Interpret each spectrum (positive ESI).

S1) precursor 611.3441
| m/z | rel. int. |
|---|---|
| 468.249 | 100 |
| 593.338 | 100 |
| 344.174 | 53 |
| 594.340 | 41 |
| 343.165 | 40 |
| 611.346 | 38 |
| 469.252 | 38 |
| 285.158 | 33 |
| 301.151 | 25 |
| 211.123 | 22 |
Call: Peaks explained: 468.249 C26H34N3O5+, 344.174 C22H22N3O+, 343.165 C19H23N2O4+. Likely formula C33H46N4O7 ([M+H]+, ion C33H47N4O7+). Likely class: Tetrapyrroles and derivatives. Estimated probability 0.92. RT 168 s.

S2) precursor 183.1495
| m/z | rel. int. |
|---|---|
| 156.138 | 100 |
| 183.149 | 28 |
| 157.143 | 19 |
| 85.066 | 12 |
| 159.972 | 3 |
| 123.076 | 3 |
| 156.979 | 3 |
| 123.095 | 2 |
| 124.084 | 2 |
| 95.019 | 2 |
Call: Losses from the precursor: HCN to 156.138. Likely formula C10H18N2O ([M+H]+, ion C10H19N2O+). A better scan would help confirm this. Estimated probability 0.92. RT 168 s.

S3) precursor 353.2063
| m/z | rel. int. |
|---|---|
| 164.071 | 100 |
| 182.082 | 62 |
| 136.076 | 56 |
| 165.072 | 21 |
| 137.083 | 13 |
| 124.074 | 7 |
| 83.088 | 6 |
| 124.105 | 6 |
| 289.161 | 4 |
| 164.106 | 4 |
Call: Fragment formulas: 164.071 C9H10NO2+, 136.076 C8H10NO+. Ion formula probably C18H29N2O5+. Estimated probability 0.71. RT 170 s.

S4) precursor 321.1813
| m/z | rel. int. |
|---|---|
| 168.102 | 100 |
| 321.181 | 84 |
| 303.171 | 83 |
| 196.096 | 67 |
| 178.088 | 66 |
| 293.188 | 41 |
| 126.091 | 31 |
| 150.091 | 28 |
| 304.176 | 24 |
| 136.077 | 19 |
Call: Losses from the precursor: H2O to 303.171. Assigned ions: 303.171 C17H23N2O3+, 196.096 C10H14NO3+, 168.102 C9H14NO2+, 150.091 C9H12NO+, 126.091 C7H12NO+. Likely formula C17H24N2O4 ([M+H]+, ion C17H25N2O4+). Estimated probability 0.87. RT 171 s.

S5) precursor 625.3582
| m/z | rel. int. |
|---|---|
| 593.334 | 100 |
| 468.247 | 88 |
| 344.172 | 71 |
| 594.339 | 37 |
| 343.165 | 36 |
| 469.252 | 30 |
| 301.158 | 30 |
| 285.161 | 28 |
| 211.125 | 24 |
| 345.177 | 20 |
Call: Losses from the precursor: CH4O to 593.334. Likely formula C34H48N4O7 ([M+H]+, ion C34H49N4O7+). A better scan would help confirm this. Estimated probability 0.84. RT 171 s.

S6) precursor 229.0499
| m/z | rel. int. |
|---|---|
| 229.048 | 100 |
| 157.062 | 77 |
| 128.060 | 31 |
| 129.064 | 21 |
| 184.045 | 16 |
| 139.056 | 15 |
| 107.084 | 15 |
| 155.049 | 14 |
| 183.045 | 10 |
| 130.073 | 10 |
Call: Losses from the precursor: CH2O2 to 183.045, C2H2O3 to 155.049. Ion formula C13H9O4+; adduct and structure open. Much of the strong signal is not assigned to this ion. RT 171 s.

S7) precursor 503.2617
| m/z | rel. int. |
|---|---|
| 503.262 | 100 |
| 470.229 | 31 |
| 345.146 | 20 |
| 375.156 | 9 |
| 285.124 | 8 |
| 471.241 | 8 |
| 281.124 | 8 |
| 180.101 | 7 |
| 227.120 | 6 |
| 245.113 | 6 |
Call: Ion formula probably C26H40NaO8+. Another ion of the same compound would help confirm this. RT 174 s.

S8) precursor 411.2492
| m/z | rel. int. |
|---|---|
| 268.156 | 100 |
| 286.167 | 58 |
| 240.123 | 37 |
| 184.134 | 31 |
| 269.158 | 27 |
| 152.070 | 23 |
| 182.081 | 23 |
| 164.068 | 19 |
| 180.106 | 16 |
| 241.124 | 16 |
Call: Ion formula probably C21H35N2O6+. A better scan would help confirm this. RT 174 s.

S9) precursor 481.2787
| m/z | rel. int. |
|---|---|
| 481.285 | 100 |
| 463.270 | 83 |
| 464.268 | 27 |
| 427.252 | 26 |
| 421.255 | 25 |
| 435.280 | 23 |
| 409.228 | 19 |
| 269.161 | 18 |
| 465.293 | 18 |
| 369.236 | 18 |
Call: Losses from the precursor: H2O to 463.270, C2H4O2 to 421.255. Formula: undetermined. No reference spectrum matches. RT 179 s.

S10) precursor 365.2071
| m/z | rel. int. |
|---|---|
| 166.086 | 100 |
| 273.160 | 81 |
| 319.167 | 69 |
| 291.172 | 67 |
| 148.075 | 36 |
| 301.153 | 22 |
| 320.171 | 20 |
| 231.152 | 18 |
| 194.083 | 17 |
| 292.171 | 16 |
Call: Ion formula probably C19H29N2O5+. Estimated probability 0.75. RT 180 s.

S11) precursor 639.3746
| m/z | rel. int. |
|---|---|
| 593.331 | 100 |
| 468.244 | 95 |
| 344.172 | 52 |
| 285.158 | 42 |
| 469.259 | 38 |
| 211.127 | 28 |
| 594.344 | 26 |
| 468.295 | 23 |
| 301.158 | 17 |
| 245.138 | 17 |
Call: Losses from the precursor: C2H6O to 593.331. Likely formula C35H50N4O7 ([M+H]+, ion C35H51N4O7+). A better scan would help confirm this. Estimated probability 0.86. RT 180 s.

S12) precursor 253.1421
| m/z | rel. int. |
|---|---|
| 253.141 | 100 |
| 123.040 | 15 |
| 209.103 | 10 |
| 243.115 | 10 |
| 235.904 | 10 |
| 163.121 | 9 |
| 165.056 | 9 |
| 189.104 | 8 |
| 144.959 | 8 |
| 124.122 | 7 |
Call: Ion formula probably C12H22NaO4+. Another ion of the same compound would help confirm this. RT 190 s.

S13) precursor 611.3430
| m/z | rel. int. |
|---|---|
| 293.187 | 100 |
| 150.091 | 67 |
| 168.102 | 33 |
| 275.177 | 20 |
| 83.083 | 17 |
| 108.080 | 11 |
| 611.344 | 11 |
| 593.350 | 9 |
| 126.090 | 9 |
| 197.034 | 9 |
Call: Likely formula C33H46N4O7 ([M+H]+, ion C33H47N4O7+). Likely class: Tetrapyrroles and derivatives. A better scan would help confirm this. Estimated probability 0.77. RT 191 s.

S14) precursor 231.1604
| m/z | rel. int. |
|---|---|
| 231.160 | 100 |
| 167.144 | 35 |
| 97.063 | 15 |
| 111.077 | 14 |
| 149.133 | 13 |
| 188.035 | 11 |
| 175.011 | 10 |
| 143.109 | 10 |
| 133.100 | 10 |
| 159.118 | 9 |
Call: Losses from the precursor: CH2O2 + H2O to 167.144. Ion formula probably C12H23O4+. A better scan would help confirm this. RT 193 s.

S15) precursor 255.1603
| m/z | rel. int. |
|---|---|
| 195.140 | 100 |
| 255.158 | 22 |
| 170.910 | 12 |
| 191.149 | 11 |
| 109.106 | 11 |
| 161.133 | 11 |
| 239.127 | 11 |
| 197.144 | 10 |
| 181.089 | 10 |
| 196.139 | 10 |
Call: Ion formula C14H23O4+; adduct and structure open. A better scan would help confirm this. Much of the strong signal is not assigned to this ion. RT 205 s.

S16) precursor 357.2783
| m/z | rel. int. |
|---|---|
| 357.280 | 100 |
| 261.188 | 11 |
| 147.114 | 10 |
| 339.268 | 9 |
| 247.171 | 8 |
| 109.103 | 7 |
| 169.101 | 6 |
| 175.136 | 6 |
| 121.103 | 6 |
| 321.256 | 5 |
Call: Losses from the precursor: H2O to 339.268, 2 H2O to 321.256. Fragment formulas: 339.268 C24H35O+, 169.101 C13H13+. Ion formula probably C24H37O2+. RT 230 s.

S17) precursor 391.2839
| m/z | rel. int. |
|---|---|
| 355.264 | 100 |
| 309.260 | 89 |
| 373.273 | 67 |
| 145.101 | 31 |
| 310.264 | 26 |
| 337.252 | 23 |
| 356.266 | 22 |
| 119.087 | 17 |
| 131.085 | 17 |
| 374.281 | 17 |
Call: Losses from the precursor: H2O to 373.273, 2 H2O to 355.264, 3 H2O to 337.252. Assigned ions: 373.273 C24H37O3+, 355.264 C24H35O2+, 337.252 C24H33O+, 145.101 C11H13+. Tentatively 12-Ketolithocholic acid, CC(CCC(=O)O)C1CCC2C3CCC4CC(O)CCC4(C)C3CC(=O)C12C (C24H38O4, [M+H]+). Estimated probability 0.57. RT 233 s.
Ranked candidates for C24H38O4 [M+H]+: 12-Ketolithocholic acid, CC(CCC(=O)O)C1CCC2C3CCC4CC(O)CCC4(C)C3CC(=O)C12C, p=57%; CC(CCC(=O)O)C1CCC2C3CCC4CCCCC4(C)C3C(=O)C(O)C12C, p=7%; 3beta-Hydroxy-11-oxo-5beta-cholan-24-oic Acid, CC(CCC(=O)O)C1CCC2C3CCC4CC(O)CCC4(C)C3C(=O)CC12C, p=4%; 3a,7k-chenodeoxy-cholic-acid, CC(CCC(=O)O)C1CCC2C3C(=O)CC4CC(O)CCC4(C)C3CCC12C, p=4%; 7beta-Hydroxy-12-oxo-5beta-cholan-24-oic Acid, CC(CCC(=O)O)C1CCC2C3C(O)CC4CCCCC4(C)C3CC(=O)C12C, p=4%; something else, p=24%

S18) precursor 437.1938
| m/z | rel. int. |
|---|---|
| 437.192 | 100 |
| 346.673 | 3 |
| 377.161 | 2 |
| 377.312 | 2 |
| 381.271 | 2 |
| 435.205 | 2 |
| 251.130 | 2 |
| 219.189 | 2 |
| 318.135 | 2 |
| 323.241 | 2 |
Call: Ion formula probably C24H30NaO6+. A better scan would help confirm this. RT 240 s.

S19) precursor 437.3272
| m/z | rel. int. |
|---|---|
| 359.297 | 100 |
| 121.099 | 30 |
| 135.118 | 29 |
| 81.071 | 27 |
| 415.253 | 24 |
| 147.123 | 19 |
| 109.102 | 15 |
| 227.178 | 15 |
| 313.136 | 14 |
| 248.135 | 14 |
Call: Assigned ions: 135.118 C10H15+, 109.102 C8H13+, 81.071 C6H9+. Ion formula probably C26H45O5+. Much of the strong signal is not assigned to this ion. RT 311 s.

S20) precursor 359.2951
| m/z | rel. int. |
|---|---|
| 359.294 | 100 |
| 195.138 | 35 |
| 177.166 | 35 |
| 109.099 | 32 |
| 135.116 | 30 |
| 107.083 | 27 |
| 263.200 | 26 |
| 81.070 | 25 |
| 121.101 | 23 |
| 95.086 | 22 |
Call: Ion formula C24H39O2+; adduct and structure open. A better scan would help confirm this. Estimated probability 0.97. RT 312 s.

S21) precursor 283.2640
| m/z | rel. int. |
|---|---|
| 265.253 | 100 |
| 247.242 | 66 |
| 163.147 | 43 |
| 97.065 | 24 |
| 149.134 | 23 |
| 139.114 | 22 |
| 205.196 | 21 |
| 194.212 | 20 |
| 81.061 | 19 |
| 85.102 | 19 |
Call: Losses from the precursor: H2O to 265.253, 2 H2O to 247.242. Fragments: 265.253 C18H33O+, 247.242 C18H31+, 97.065 C6H9O+. Ion formula C18H35O2+; adduct and structure open. Much of the strong signal is not assigned to this ion. RT 321 s.

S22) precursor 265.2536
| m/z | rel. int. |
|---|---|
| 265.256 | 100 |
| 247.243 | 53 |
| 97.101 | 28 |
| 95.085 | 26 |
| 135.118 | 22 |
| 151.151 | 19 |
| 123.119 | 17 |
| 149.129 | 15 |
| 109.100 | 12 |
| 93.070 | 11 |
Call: Losses from the precursor: H2O to 247.243. Tentative formulas, best first: C18H33O+ (44% of fragment height). If C18H33O+: fragments: 247.243 C18H31+, 97.101 C7H13+. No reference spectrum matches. RT 327 s.

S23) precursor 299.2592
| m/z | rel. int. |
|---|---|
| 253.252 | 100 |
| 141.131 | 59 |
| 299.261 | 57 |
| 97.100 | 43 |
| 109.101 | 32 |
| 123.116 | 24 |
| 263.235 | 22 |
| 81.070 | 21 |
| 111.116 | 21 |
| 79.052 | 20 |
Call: Losses from the precursor: CH2O2 to 253.252. By mass alone: 123.116 C9H15+, 109.101 C8H13+, 97.100 C7H13+. Formula: undetermined. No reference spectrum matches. RT 338 s.

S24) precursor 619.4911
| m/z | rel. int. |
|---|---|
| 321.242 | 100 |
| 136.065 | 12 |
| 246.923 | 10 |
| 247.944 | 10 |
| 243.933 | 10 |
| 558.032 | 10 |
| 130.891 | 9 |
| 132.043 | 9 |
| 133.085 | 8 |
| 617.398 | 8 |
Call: Ion formula probably C38H67O6+. A better scan would help confirm this. Estimated probability 0.79. RT 340 s.

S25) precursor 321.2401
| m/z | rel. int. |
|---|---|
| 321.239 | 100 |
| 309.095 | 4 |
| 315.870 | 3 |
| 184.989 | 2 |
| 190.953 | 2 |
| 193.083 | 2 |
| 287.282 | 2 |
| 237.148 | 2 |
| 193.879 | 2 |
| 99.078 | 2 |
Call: Ion formula C18H34NaO3+; adduct and structure open. Another ion of the same compound would help confirm this. RT 341 s.

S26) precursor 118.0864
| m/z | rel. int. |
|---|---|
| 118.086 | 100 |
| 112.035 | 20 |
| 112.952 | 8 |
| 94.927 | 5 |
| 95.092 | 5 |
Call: Ion formula C5H12NO2+; adduct and structure open. RT 361 s.

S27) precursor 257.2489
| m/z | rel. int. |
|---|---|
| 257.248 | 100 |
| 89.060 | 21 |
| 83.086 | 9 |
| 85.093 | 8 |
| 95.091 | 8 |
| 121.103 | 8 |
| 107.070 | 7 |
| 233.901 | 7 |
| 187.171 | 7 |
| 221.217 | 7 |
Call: Likely formula C16H32O2 ([M+H]+, ion C16H33O2+). RT 411 s.

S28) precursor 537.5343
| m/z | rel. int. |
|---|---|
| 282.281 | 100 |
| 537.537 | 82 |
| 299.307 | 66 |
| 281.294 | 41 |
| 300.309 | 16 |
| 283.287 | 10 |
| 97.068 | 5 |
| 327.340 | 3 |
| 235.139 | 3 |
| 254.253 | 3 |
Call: [M+H]+ of C34H68N2O2; a weak lead is N-[2-(hexadecanoylamino)ethyl]hexadecanamide, CCCCCCCCCCCCCCCC(=O)NCCNC(=O)CCCCCCCCCCCCCCC or something close to it. Likely class: Fatty Acyls. Estimated probability 0.65. RT 447 s.
Ranked candidates for C34H68N2O2 [M+H]+: N-[2-(hexadecanoylamino)ethyl]hexadecanamide, CCCCCCCCCCCCCCCC(=O)NCCNC(=O)CCCCCCCCCCCCCCC, p=65%; something else, p=35%

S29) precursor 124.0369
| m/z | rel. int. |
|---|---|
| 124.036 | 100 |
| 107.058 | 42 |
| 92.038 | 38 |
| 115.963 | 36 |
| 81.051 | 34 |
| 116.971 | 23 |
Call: Ion formula probably C4H7NNaO2+. A better scan would help confirm this. RT 468 s.

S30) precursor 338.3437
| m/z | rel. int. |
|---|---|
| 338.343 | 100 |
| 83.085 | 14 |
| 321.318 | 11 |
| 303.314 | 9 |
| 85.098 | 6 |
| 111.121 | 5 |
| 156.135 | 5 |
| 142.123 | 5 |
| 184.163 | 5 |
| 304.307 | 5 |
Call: Losses from the precursor: NH3 to 321.318. Ion formula C22H44NO+; adduct and structure open. A better scan would help confirm this. RT 469 s.

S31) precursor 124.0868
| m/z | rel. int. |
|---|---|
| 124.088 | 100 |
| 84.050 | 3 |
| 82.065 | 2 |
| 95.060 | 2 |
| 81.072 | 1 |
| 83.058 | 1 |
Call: Assigned ions: 95.060 C5H7N2+, 82.065 C5H8N+. Ion formula C6H10N3+; adduct and structure open. RT 509 s.

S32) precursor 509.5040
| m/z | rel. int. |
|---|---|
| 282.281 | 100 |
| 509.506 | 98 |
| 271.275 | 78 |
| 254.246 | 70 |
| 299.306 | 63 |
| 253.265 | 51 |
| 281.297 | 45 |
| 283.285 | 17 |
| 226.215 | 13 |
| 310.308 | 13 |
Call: Ion formula C32H65N2O2+; adduct and structure open. A better scan would help confirm this. RT 560 s.

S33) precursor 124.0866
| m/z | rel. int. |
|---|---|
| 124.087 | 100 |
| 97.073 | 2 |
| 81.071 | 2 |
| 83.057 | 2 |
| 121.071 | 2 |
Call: Ion formula C6H10N3+; adduct and structure open. RT 565 s.

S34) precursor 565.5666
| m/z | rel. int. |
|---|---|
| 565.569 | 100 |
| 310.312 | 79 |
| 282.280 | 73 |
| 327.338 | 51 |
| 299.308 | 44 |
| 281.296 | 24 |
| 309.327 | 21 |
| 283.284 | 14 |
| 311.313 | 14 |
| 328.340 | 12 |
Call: Fragment formulas: 327.338 C20H43N2O+, 310.312 C20H40NO+, 309.327 C20H41N2+, 282.280 C18H36NO+, 281.296 C18H37N2+. [M+H]+ of C36H72N2O2; probably N-[2-(hexadecanoylamino)ethyl]octadecanamide, CCCCCCCCCCCCCCCCCC(=O)NCCNC(=O)CCCCCCCCCCCCCCC or a near isomer. Likely class: Fatty Acyls. Estimated probability 0.73. RT 573 s.
Ranked candidates for C36H72N2O2 [M+H]+: N-[2-(hexadecanoylamino)ethyl]octadecanamide, CCCCCCCCCCCCCCCCCC(=O)NCCNC(=O)CCCCCCCCCCCCCCC, p=73%; something else, p=27%
